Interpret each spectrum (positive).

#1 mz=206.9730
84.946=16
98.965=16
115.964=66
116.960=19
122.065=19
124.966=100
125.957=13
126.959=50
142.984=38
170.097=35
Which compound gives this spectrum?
Tentatively Dicloran, Nc1c(Cl)cc([N+](=O)[O-])cc1Cl or a related isomer (C6H4Cl2N2O2, [M+H]+). Much of the strong signal is not assigned to this ion. It comes off at 468 s.

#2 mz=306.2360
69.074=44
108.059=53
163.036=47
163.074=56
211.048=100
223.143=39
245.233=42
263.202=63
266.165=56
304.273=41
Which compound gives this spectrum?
Reads as siloxane background ion. This scan alone may not settle the call. (p = 0.93). It comes off at 488 s.

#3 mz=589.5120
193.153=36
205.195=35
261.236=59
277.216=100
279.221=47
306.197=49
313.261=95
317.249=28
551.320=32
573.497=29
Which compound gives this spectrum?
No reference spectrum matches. Formula: undetermined. It comes off at 501 s.

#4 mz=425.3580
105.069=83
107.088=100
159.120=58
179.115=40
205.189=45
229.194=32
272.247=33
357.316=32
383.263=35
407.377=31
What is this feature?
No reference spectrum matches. Formula: undetermined. It comes off at 497 s.

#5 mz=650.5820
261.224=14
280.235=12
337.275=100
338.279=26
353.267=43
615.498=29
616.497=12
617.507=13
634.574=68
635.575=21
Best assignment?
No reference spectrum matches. Formula: undetermined. It comes off at 462 s.

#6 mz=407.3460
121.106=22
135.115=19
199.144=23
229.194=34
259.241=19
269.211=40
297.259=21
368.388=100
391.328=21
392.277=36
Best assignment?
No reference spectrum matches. Formula: undetermined. It comes off at 501 s.

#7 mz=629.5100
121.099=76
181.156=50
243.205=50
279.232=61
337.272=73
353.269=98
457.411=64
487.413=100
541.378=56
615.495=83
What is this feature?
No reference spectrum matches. Formula: undetermined. It comes off at 445 s.

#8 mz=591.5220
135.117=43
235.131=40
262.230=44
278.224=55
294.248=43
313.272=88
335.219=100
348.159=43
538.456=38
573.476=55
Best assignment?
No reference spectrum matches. Formula: undetermined. By mass alone: 135.117 C10H15+. It comes off at 508 s.

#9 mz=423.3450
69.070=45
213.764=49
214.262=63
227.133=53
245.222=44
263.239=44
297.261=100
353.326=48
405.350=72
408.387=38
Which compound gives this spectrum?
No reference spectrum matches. Formula: undetermined. By mass alone: 69.070 C5H9+. It comes off at 449 s.

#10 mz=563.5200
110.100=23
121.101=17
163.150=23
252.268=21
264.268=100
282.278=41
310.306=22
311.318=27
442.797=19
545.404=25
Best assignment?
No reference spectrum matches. Formula: undetermined. By mass alone: 121.101 C9H13+. It comes off at 478 s.

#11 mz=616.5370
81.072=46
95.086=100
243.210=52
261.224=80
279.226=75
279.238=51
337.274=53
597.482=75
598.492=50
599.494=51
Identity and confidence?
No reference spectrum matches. Formula: undetermined. By mass alone: 95.086 C7H11+. It comes off at 455 s.

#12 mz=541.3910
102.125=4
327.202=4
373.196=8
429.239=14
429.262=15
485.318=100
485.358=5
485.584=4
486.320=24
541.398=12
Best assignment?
Best ion formula, uncertain: C34H53O5+. Much of the strong signal is not assigned to this ion. It comes off at 488 s.

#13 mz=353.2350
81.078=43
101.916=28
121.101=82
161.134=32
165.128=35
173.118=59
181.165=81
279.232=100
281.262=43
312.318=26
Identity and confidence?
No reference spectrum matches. Formula: undetermined. By mass alone: 165.128 C11H17O+, 121.101 C9H13+. It comes off at 446 s.

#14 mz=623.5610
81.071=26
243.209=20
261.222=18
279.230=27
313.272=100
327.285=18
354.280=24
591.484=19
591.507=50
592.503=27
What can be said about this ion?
Best ion formula, uncertain: C39H75O5+. It comes off at 511 s.

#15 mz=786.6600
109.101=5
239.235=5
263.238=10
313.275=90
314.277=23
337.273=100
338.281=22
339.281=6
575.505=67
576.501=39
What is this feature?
Best ion formula, uncertain: C49H88NO6+. This scan alone may not settle the call. (p = 0.79). It comes off at 507 s.
Peak assignments: m/z 576.501 C36H66NO4+; m/z 575.505 C37H67O4+; m/z 337.273 C21H37O3+; m/z 313.275 C19H37O3+; m/z 263.238 C18H31O+; m/z 109.101 C8H13+

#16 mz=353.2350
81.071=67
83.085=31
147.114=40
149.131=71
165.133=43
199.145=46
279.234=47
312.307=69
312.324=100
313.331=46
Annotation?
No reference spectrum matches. Formula: undetermined. Mass differences fit C2H2O3 to 279.234. By mass alone: 83.085 C6H11+. It comes off at 499 s.

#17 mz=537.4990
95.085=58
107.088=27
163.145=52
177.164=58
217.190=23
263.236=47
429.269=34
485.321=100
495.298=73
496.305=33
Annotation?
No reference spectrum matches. Formula: undetermined. By mass alone: 163.145 C7H19N2O2+, 95.085 C7H11+. It comes off at 500 s.

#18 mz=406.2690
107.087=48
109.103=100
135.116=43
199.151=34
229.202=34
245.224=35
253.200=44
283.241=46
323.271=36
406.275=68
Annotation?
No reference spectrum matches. Formula: undetermined. It comes off at 486 s.

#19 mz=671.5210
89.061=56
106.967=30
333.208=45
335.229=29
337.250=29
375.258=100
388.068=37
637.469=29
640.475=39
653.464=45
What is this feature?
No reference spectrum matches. Formula: undetermined. By mass alone: 89.061 C4H9O2+. It comes off at 467 s.

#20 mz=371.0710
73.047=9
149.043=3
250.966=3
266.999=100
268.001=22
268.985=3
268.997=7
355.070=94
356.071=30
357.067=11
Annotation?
Reads as siloxane background ion. (p = 0.95). It comes off at 467 s.

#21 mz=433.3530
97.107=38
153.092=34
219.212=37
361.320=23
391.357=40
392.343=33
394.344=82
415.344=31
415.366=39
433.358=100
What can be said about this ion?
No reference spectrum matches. Formula: undetermined. By mass alone: 153.092 C9H13O2+. It comes off at 472 s.

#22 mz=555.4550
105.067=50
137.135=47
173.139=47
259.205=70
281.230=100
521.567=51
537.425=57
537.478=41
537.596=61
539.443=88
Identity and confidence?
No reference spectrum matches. Formula: undetermined. It comes off at 476 s.

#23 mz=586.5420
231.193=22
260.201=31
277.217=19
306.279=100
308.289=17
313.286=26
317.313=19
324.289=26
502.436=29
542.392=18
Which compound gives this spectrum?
Best ion formula, uncertain: C35H72NO5+. It comes off at 503 s.

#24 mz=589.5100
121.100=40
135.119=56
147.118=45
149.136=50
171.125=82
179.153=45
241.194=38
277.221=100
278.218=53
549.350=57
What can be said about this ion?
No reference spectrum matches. Formula: undetermined. By mass alone: 147.118 C11H15+. It comes off at 460 s.

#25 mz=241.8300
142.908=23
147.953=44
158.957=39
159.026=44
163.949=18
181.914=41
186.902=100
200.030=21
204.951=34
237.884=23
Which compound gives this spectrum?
Reads as inorganic or metal-containing ion. (p = 0.65). It comes off at 527 s.

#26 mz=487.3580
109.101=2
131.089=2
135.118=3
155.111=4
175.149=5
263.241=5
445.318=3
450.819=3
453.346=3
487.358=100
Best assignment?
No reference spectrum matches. Formula: undetermined. By mass alone: 109.101 C8H13+. It comes off at 450 s.

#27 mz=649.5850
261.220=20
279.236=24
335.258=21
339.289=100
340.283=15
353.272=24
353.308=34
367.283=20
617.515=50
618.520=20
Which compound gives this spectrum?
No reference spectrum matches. Formula: undetermined. It comes off at 509 s.

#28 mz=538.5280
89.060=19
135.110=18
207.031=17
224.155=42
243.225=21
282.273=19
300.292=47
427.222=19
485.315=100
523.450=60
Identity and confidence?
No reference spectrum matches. Formula: undetermined. By mass alone: 89.060 C4H9O2+. It comes off at 515 s.

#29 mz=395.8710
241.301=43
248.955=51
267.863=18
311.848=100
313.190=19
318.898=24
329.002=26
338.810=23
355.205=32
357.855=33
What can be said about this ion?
Reads as inorganic or metal-containing ion. (p = 0.65). It comes off at 523 s.

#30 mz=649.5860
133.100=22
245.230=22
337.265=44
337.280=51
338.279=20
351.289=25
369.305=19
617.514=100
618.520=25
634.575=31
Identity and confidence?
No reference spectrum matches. Formula: undetermined. It comes off at 479 s.

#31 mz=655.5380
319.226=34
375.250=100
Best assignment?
Reads as inorganic or metal-containing ion. This scan alone may not settle the call. (p = 0.76). It comes off at 446 s.

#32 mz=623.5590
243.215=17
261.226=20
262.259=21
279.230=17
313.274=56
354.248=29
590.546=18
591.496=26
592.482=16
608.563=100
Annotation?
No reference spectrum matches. Formula: undetermined. It comes off at 471 s.

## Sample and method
Sample origin: Lecanicillium psalliotae
MS platform: Xevo TQ MS
Study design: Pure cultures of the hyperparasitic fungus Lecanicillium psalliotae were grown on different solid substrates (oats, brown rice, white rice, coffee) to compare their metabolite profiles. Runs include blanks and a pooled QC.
Sample metadata: medium: brown rice; strain: H35
Data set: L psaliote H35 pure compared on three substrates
